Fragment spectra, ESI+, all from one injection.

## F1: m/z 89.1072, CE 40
# Vs [60-100%]
72.081 [C4H10N+]
# M [5-25%]
72.044
# W [0-5%]
71.069
Best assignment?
[M+H]+ of C4H12N2; best candidate, uncertain: Putrescine, NCCCCN. Confidence 0.67. The spectrum may be mixed. RT 21.7 min.
Structure candidates for C4H12N2 [M+H]+, most likely first: Putrescine, NCCCCN 0.67; none of these 0.33

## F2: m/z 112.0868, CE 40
# Vs [60-100%]
112.087 [precursor]
# S [25-60%]
95.060 [C5H7N2+]
# M [5-25%]
70.065 [C4H8N+], 84.081, 96.044, 95.024, 67.054, 83.086
Best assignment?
Ion C5H10N3+, likely [M+H]+ of C5H9N3; structure open. Confidence 0.87. The spectrum may be mixed. RT 21.9 min.
Structure candidates for C5H9N3 [M+H]+, most likely first: Histamine, NCCc1c[nH]cn1 0.28; 2,5-dihydropyrrole-1-carboximidamide, N=C(N)N1CC=CC1 0.13; none of these 0.59

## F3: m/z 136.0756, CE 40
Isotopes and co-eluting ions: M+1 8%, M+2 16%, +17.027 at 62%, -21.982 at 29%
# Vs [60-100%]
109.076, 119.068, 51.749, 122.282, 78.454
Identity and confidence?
Tentative composition C8H10NO+. This scan alone may not settle the call. Much of the strong signal is not assigned to this ion. RT 22.1 min.

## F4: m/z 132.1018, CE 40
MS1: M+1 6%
# Vs [60-100%]
86.096 [C5H12N+]
# M [5-25%]
69.070 [C5H9+]
Best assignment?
Ion C6H14NO2+, likely [M+H]+ of C6H13NO2; structure open. Likely class: Carboxylic acids and derivatives. Confidence 0.78. RT 22.2 min.
Structure candidates for C6H13NO2 [M+H]+, most likely first: Leucine, CC(C)CC(N)C(=O)O 0.31; Norleucine, CCCCC(N)C(=O)O 0.09; none of these 0.60

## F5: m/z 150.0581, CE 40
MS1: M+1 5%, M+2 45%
# Vs [60-100%]
56.050 [C3H6N+], 104.053 [C4H10NS+], 132.102
# S [25-60%]
133.032 [C5H9O2S+], 61.011 [C2H5S+]
# M [5-25%]
88.076 [C4H10NO+], 102.055 [C4H8NO2+], 70.065 [C4H8N+], 114.092, 132.081, 79.903
Best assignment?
[M+H]+ of C5H11NO2S, probably Methionine, CSCCC(N)C(=O)O. Confidence 0.82. RT 22.5 min.
Structure candidates for C5H11NO2S [M+H]+, most likely first: Methionine, CSCCC(N)C(=O)O 0.82; none of these 0.18

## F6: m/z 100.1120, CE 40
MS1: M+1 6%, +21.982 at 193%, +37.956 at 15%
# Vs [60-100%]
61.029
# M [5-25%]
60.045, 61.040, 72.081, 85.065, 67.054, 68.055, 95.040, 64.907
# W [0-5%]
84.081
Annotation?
Tentative composition C6H14N+. Much of the strong signal is not assigned to this ion. RT 22.4 min.

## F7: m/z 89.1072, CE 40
# Vs [60-100%]
72.081 [C4H10N+]
# M [5-25%]
72.044, 71.068
Annotation?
Ion C4H13N2+, likely [M+H]+ of C4H12N2; structure open. Likely class: Organonitrogen compounds. This scan alone may not settle the call. Confidence 0.81. The spectrum may be mixed. RT 22.3 min.
Structure candidates for C4H12N2 [M+H]+, most likely first: Putrescine, NCCCCN 0.32; 1,1-Dimethylethylenediamine, CN(C)CCN 0.08; none of these 0.60

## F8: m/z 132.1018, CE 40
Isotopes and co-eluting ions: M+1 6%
# Vs [60-100%]
86.096 [C5H12N+]
# W [0-5%]
69.070 [C5H9+]
Best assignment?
Ion C6H14NO2+, likely [M+H]+ of C6H13NO2; structure open. Confidence 0.78. RT 21.9 min.
Structure candidates for C6H13NO2 [M+H]+, most likely first: Leucine, CC(C)CC(N)C(=O)O 0.36; Isoleucine, CCC(C)C(N)C(=O)O 0.10; Norleucine, CCCCC(N)C(=O)O 0.03; none of these 0.51

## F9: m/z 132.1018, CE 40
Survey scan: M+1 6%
# Vs [60-100%]
86.096 [C5H12N+]
Identity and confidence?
Ion C6H14NO2+, likely [M+H]+ of C6H13NO2; structure open. Likely class: Carboxylic acids and derivatives. Confidence 0.78. RT 21.7 min.
Structure candidates for C6H13NO2 [M+H]+, most likely first: Leucine, CC(C)CC(N)C(=O)O 0.36; Isoleucine, CCC(C)C(N)C(=O)O 0.07; none of these 0.57

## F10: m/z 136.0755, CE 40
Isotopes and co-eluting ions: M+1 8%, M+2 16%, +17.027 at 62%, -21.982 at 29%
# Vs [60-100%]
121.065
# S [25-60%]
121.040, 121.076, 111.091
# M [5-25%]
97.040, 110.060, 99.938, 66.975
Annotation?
Tentative composition C8H10NO+. Much of the strong signal is not assigned to this ion. RT 22.1 min.

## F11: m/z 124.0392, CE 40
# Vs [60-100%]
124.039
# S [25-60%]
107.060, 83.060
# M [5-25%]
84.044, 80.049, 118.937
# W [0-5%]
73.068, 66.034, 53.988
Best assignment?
Tentative composition C6H6NO2+. The spectrum may be mixed. RT 22.0 min.

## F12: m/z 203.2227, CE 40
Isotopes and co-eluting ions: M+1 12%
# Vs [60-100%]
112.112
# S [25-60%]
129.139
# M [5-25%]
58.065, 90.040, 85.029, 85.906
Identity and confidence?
Tentative composition C10H27N4+. The call may need more than this one scan. Much of the strong signal is not assigned to this ion. RT 22.2 min.

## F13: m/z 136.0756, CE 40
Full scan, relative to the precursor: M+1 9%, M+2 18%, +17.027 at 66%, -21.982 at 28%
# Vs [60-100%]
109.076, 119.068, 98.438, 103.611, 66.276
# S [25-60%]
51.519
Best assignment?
Tentative composition C8H10NO+. This scan alone may not settle the call. Much of the strong signal is not assigned to this ion. RT 22.5 min.

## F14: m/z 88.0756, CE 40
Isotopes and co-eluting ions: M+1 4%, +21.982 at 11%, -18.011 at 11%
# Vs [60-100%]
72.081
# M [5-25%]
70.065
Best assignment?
Composition C4H10NO+; not identified further. May be an in-source fragment. RT 21.9 min.

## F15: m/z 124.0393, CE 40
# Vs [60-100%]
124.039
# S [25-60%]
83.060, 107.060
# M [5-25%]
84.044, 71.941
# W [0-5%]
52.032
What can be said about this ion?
Tentative composition C6H6NO2+. The spectrum may be mixed. RT 22.4 min.

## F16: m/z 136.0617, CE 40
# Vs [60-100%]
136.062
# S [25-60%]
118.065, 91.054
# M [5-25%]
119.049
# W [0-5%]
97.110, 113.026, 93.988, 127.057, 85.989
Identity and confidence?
Tentative composition C5H6N5+. The spectrum may be mixed. RT 22.2 min.

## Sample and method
Organism: Mus musculus
Instrument: Thermo Q Exactive Orbitrap
Material: T cells
Extract: 80% methanol
Run details: chromatography: HILIC; XBridge Amide (100 x 4.6mm,3.5um)
